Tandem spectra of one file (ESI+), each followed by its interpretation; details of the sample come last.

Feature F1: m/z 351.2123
[85.065 1] [C5H9O+]
[93.070 1] [C7H9+]
[95.049 1] [C6H7O+]
[95.085 1] [C7H11+]
[99.044 3] [C5H7O2+]
[107.085 1] [C8H11+]
[109.065 1] [C7H9O+]
[121.064 1] [C8H9O+]
[123.080 1] [C8H11O+]
[135.080 1] [C9H11O+]
[145.101 1] [C11H13+]
[205.122 1]
[207.136 1] [C11H20NaO2+]
[235.093 1] [C11H16NaO4+]
[293.136 1] [C14H22NaO5+]
[293.172 10] [C15H26NaO4+]
[294.174 1]
[311.055 1]
[333.167 4]
[333.204 6] [C18H30NaO4+]
[334.206 1]
[351.215 100] [C18H32NaO5+ precursor]
Result: Tentative composition C18H32NaO5+. Estimated probability 0.59. It comes off at 223 s.

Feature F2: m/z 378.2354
[59.049 7] [C3H7O+]
[71.049 4] [C4H7O+]
[89.060 5]
[93.070 5] [C7H9+]
[95.085 5] [C7H11+]
[99.044 6] [C5H7O2+]
[107.086 4] [C8H11+]
[125.096 8] [C8H13O+]
[127.111 5] [C8H15O+]
[209.117 5] [C12H17O3+]
[262.155 20]
[276.193 19] [C15H27NNaO2+]
[317.171 5] [C17H26NaO4+]
[319.188 5] [C17H28NaO4+]
[321.251 14]
[332.230 72] [C17H31N3NaO2+]
[333.238 7]
[337.102 5]
[338.101 4]
[350.240 18] [C17H33N3NaO3+]
[351.224 28] [C17H32N2NaO4+]
[378.236 100] [C18H33N3NaO4+ precursor]
Result: Tentative composition C18H33N3NaO4+. This ion alone may not settle the call. Estimated probability 0.79. It comes off at 224 s.

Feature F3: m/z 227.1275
[67.054 22] [C5H7+]
[83.049 28] [C5H7O+]
[93.070 24] [C7H9+]
[100.112 32]
[107.085 21] [C8H11+]
[109.101 55] [C8H13+]
[111.044 100] [C6H7O2+]
[111.080 32] [C7H11O+]
[121.101 26] [C9H13+]
[123.080 24] [C8H11O+]
[125.096 21] [C8H13O+]
[135.117 38] [C10H15+]
[145.101 23] [C11H13+]
[151.112 23] [C10H15O+]
[153.127 83] [C10H17O+]
[163.111 88] [C11H15O+]
[167.070 29] [C9H11O3+]
[181.122 100] [C11H17O2+]
[191.106 70] [C12H15O2+]
[209.117 24] [C12H17O3+]
[209.150 25]
[227.127 55] [C12H19O4+ precursor]
Result: C12H19O4+; most likely C12H18O4 as [M+H]+. No structure assigned. Estimated probability 0.82. It comes off at 225 s.

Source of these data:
Acquired on: Q Exactive
Run type: pooled QC
Method: C18 positive ESI Q Exactive Plus
Data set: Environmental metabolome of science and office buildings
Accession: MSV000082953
